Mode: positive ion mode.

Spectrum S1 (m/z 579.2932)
55.0551: 0.10 "C4H7+"
67.0550: 0.46 "C5H7+"
69.0707: 0.14 "C5H9+"
79.0549: 0.16 "C6H7+"
81.0342: 0.10 "C5H5O+"
81.0706: 0.54 "C6H9+"
91.0547: 0.11 "C7H7+"
93.0704: 0.15 "C7H9+"
95.0860: 0.46 "C7H11+"
98.9847: 0.98 "H4O4P+"
107.0859: 0.10 "C8H11+"
109.1015: 0.19 "C8H13+"
121.1014: 0.10 "C9H13+"
155.0104: 1.00 "C3H8O5P+"
245.2265: 0.14 "C18H29+"
263.2369: 0.32 "C18H31O+"
317.0631: 0.16 "C9H18O10P+"
337.2737: 0.87 "C21H37O3+"
Call: Ion formula probably C27H48O11P+. Estimated probability 0.81. CE 27.5.

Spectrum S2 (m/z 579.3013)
67.0551: 0.56 "C5H7+"
69.0707: 0.29 "C5H9+"
71.0499: 0.23 "C4H7O+"
79.0549: 0.38 "C6H7+"
81.0705: 0.68 "C6H9+"
85.0290: 0.35 "C4H5O2+"
91.0547: 0.34 "C7H7+"
93.0704: 0.61 "C7H9+"
95.0860: 0.49 "C7H11+"
107.0860: 0.42 "C8H11+"
109.1015: 0.26 "C8H13+"
121.1014: 0.61 "C9H13+"
127.0391: 0.29 "C6H7O3+"
135.1169: 0.45 "C10H15+"
147.0441: 0.51 "C9H7O2+"
277.2162: 0.90 "C18H29O2+"
295.2269: 1.00 "C18H31O3+"
313.2370: 0.29 "C18H33O4+"
Call: Ion formula probably C27H47O13+. Estimated probability 0.75. CE 27.5.

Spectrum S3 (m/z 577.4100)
55.0551: 0.41 "C4H7+"
67.0550: 0.82 "C5H7+"
69.0707: 0.30 "C5H9+"
79.0549: 0.59 "C6H7+"
81.0706: 1.00 "C6H9+"
91.0548: 0.54 "C7H7+"
93.0704: 0.69 "C7H9+"
95.0860: 0.67 "C7H11+"
105.0702: 0.55 "C8H9+"
107.0859: 0.46 "C8H11+"
109.1015: 0.33 "C8H13+"
119.0859: 0.44 "C9H11+"
121.1015: 0.33 "C9H13+"
131.0856: 0.36 "C10H11+"
133.1011: 0.29 "C10H13+"
145.1012: 0.27 "C11H13+"
527.3735: 0.84 "C33H51O5+ (loss of CH6O2)"
545.3834: 0.68 "C33H53O6+ (loss of CH4O)"
Call: Ion C34H57O7+, likely [M+H]+ of C34H56O7; structure open. Estimated probability 0.76. CE 27.5.

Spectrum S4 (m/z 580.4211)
55.0551: 0.04
67.0551: 0.09 "C5H7+"
69.0710: 0.04
79.0548: 0.03
81.0707: 0.12 "C6H9+"
93.0703: 0.08 "C7H9+"
95.0860: 0.11 "C7H11+"
107.0858: 0.05 "C8H11+"
109.1016: 0.04 "C8H13+"
135.1170: 0.06 "C10H15+"
145.1012: 0.04
163.1121: 0.09 "C11H15O+"
227.1279: 0.27 "C12H19O4+"
283.1538: 0.38 "C15H23O5+"
337.2739: 1.00 "C21H37O3+"
530.3904: 0.04
545.3831: 0.62 "C33H53O6+ (loss of H2O + NH3)"
548.3946: 0.03
Call: Ion formula probably C33H58NO7+. CE 27.5.

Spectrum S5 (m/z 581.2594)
59.0500: 0.37 "C3H7O+"
105.0703: 0.23 "C8H9+"
131.0857: 0.13 "C10H11+"
145.1012: 0.09 "C11H13+"
155.0855: 0.18 "C12H11+"
157.1012: 0.18 "C12H13+"
159.1169: 0.22 "C12H15+"
171.1169: 0.15 "C13H15+"
181.1013: 0.09 "C14H13+"
195.1170: 0.08 "C15H15+"
211.1481: 0.17 "C16H19+"
213.1638: 0.20 "C16H21+"
227.1794: 0.08 "C17H23+"
237.1638: 0.18 "C18H21+"
255.1743: 0.35 "C18H23O+"
279.1742: 0.12 "C20H23O+"
297.1850: 0.15 "C20H25O2+"
315.1955: 1.00 "C20H27O3+"
Call: Ion formula probably C29H41O12+. Estimated probability 0.78. CE 27.5.

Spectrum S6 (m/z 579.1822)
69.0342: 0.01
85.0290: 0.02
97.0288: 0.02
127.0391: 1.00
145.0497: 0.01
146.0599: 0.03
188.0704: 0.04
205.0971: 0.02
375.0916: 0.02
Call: By mass alone: 127.0391 C6H7O3+. Tentative formulas, best first: C26H31N2O13+ 0.38. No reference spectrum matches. CE 27.5.

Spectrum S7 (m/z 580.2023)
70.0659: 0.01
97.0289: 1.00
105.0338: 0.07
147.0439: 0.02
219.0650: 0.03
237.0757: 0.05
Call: Tentative formulas, best first: C27H34NO13+ 0.87. If right, neutral C27H30O13, [M+NH4]+. If C27H34NO13+: peaks explained: 237.0757 C12H13O5+, 105.0338 C7H5O+, 97.0289 C5H5O2+. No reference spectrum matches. CE 27.5.

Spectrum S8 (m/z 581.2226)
71.0499: 0.14 "C4H7O+"
81.0706: 0.18 "C6H9+"
93.0704: 0.09 "C7H9+"
97.0289: 0.09 "C5H5O2+"
107.0860: 0.09 "C8H11+"
109.0289: 0.06 "C6H5O2+"
111.0446: 0.06 "C6H7O2+"
127.0392: 0.08 "C6H7O3+"
135.0443: 0.16 "C8H7O2+"
135.1169: 0.19 "C10H15+"
145.0285: 0.11 "C9H5O2+"
153.0549: 0.07 "C8H9O3+"
153.1275: 0.76 "C10H17O+"
163.0390: 1.00 "C9H7O3+"
181.0496: 0.06 "C9H9O4+"
323.0919: 0.06
355.1172: 0.09 "C20H19O6+"
411.0923: 0.23 "C18H19O11+"
Call: Ion C28H37O13+, likely [M+H]+ of C28H36O13; structure open. Estimated probability 0.86. CE 27.5.

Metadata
Study organism: Solidago canadensis
Instrument: Q Exactive
Study: Reference metabolome of Solidago canadensis, several tissues, redundant spectra removed
